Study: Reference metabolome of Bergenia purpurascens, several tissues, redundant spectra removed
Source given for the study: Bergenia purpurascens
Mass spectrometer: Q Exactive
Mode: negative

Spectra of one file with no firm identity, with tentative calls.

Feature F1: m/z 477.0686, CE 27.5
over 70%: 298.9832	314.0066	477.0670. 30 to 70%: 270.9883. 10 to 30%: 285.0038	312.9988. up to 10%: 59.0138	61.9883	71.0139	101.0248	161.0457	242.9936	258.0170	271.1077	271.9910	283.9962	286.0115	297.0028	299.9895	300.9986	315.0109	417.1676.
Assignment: Tentatively COc1c(OC2OC(CO)C(O)C(O)C2O)cc2c(=O)oc3c(O)c(O)cc4c(=O)oc1c2c34 or a related isomer (C21H18O13, [M-H]-). Class: Tannins. (p = 0.52)

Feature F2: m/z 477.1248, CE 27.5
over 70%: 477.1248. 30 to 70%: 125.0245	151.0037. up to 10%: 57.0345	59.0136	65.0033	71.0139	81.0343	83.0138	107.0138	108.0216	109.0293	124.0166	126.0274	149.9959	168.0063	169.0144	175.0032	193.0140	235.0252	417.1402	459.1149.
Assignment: Tentatively CC1OC(OC2C(Oc3cc(O)c(C(=O)O)c(O)c3)OC(CO)C(O)C2O)C(O)C(O)C1O or a related isomer (C19H26O14, [M-H]-). (p = 0.51).
Candidates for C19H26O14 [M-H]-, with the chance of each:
CC1OC(OC2C(Oc3cc(O)c(C(=O)O)c(O)c3)OC(CO)C(O)C2O)C(O)C(O)C1O, p=34%
not listed, p=66%

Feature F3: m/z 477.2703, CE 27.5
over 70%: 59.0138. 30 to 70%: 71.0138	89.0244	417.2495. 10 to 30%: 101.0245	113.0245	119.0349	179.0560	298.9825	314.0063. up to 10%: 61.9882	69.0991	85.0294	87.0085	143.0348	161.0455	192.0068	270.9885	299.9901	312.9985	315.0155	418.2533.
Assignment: C23H41O10-; most likely C21H38O8 as [M+CH3COO]-. No structure assigned. Class: Prenol lipids. (p = 0.79)

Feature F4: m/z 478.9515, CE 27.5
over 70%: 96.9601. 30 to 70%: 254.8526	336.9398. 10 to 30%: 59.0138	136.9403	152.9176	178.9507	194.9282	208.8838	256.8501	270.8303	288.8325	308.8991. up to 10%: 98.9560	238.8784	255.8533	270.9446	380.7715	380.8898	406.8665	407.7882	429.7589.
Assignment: Reads as inorganic or metal-containing ion. (p = 0.65)

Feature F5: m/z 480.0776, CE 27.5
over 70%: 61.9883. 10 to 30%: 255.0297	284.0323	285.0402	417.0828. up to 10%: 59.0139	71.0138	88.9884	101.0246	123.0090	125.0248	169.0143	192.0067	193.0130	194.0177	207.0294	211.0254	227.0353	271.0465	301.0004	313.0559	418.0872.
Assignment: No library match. Formula: undetermined.

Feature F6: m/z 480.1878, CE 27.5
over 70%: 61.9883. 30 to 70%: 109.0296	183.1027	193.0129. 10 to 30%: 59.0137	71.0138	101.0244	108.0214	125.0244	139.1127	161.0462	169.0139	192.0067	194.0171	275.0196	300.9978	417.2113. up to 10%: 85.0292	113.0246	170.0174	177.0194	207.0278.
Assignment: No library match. Formula: undetermined. Low-mass fragments fit 125.0244 C6H5O3-, 109.0296 C6H5O2-, 71.0138 C3H3O2-.

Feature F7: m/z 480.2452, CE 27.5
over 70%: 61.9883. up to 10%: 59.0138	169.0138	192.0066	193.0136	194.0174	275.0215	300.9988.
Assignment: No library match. Formula candidates: C21H38NO11-, score 0.87.

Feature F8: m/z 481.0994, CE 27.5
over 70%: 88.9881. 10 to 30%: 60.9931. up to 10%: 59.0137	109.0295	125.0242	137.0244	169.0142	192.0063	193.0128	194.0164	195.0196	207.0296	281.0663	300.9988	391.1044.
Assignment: Peaks explained: 88.9881 C2HO4-, 60.9931 CHO3-. Ion formula probably C21H21O13-. (p = 0.81)

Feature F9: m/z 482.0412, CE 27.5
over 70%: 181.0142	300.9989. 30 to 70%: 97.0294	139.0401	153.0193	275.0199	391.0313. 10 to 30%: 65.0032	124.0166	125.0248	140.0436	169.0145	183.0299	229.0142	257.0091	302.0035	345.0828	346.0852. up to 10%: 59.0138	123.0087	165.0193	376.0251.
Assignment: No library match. Formula: undetermined. Low-mass fragments fit 139.0401 C7H7O3-, 125.0248 C6H5O3-, 97.0294 C5H5O2-.

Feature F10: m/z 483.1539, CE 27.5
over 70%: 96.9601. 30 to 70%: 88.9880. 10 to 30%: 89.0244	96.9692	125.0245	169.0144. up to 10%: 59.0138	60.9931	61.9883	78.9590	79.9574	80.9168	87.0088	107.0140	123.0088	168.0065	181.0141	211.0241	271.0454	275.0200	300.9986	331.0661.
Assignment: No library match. Formula: undetermined. Low-mass fragments fit 125.0245 C6H5O3-, 89.0244 C3H5O3-. Possible markers: 89.0244 (lactate).

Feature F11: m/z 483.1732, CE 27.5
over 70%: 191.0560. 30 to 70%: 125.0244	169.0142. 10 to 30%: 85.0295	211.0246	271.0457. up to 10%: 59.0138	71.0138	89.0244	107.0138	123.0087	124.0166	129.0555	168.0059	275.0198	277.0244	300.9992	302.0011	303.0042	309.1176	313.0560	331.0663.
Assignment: Ion formula probably C19H31O14-. (p = 0.51)

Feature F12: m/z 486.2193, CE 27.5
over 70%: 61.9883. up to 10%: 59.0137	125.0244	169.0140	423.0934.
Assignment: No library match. Formula candidates: C19H36NO13-, score 0.87.

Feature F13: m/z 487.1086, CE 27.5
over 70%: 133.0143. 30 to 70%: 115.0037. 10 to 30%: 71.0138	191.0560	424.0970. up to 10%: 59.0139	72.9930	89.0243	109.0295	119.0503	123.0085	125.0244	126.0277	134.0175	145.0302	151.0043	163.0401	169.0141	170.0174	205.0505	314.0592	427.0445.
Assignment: Ion formula probably C20H23O14-. (p = 0.51)

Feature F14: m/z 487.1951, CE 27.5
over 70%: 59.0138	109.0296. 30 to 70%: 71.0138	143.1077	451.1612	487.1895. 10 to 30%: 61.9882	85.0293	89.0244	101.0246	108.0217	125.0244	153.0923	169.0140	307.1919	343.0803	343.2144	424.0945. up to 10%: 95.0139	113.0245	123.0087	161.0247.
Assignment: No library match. Formula: undetermined. Low-mass fragments fit 143.1077 C8H15O2-, 109.0296 C6H5O2-, 59.0138 C2H3O2-.

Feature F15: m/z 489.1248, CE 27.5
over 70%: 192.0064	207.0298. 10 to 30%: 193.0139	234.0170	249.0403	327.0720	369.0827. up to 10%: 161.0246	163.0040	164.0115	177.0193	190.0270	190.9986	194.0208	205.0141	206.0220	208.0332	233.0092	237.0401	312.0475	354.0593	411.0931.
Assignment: Tentatively COc1c(O)cc2c(c1O)C1OC(COC3OC(CO)C(O)C(O)C3O)C(O)C(O)C1OC2=O or a related isomer (C20H26O14, [M-H]-). (p = 0.51).
Candidates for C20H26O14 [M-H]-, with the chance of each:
COc1c(O)cc2c(c1O)C1OC(COC3OC(CO)C(O)C(O)C3O)C(O)C(O)C1OC2=O, p=7%
COc1c(OC2OC(OC)C(O)C(O)C2O)cc2c(c1O)C1OC(CO)C(O)C(O)C1OC2=O, p=4%
not listed, p=89%
